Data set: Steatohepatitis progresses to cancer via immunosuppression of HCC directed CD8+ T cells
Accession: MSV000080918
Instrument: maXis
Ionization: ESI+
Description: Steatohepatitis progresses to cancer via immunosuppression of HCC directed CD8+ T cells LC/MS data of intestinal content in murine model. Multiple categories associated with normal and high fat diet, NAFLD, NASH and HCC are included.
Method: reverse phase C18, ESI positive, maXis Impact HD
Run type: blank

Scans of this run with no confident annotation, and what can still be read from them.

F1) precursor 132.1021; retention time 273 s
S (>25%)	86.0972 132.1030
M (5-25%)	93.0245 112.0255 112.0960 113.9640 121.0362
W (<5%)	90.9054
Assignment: C6H14NO2+; most likely C6H13NO2 as [M+H]+. No structure assigned. A better scan would help confirm this. Estimated probability 0.86.
Chance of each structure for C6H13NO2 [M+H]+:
Leucine, CC(C)CC(N)C(=O)O (0.23)
other (0.77)
Fragment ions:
132.1030 precursor
86.0972 C5H12N+ loss of CH2O2

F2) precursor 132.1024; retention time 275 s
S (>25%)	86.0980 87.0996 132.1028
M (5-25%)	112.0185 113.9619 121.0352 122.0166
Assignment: Composition C6H14NO2+; not identified further. A better scan would help confirm this.

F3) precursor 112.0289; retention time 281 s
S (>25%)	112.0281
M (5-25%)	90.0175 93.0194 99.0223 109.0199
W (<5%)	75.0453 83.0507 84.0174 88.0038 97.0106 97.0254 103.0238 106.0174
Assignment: Unassigned.

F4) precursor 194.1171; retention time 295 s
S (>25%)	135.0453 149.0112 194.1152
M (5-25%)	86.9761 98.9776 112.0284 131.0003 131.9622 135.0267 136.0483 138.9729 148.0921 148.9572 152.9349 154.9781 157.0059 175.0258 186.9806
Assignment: Tentative composition C11H16NO2+. A better scan would help confirm this.

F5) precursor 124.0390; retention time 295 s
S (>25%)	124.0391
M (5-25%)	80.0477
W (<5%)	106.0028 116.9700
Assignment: C6H6NO2+; most likely C6H5NO2 as [M+H]+. No structure assigned. Class: Pyridines and derivatives. Estimated probability 0.84.
Chance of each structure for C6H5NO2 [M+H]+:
nicotinic acid, O=C(O)c1cccnc1 (0.32)
Isonicotinic acid, O=C(O)c1ccncc1 (0.06)
other (0.62)
Fragment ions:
124.0391 precursor
80.0477 C5H6N+ loss of CO2

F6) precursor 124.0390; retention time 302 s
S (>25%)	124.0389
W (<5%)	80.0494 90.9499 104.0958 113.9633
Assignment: C6H6NO2+; most likely C6H5NO2 as [M+H]+. No structure assigned.

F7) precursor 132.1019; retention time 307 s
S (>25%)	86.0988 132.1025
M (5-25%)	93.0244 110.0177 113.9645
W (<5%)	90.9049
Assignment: Composition C6H14NO2+; not identified further.

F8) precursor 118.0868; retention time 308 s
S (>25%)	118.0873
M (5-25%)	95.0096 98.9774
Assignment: Tentative composition C5H12NO2+. A better scan would help confirm this.
